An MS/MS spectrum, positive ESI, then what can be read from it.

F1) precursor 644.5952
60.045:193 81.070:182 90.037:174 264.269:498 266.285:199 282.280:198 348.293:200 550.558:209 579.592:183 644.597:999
Likely the lipid Cer 40:1;O2 (C40H79NO3, [M+Na]+). This ion alone may not settle the call. (p = 0.77). It comes off at 437 s.
Assigned peaks: 644.597: precursor | 550.558: C36H72NO2+ (C4H7NaO lost) | 282.280: C18H36NO+ | 266.285: C18H36N+ | 264.269: C18H34N+ | 81.070: C6H9+ | 60.045: C2H6NO+

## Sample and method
Organism: Mus musculus
Mass spectrometer: Q-Exactive
This injection: material: feces
Title: assorted dataset
Repository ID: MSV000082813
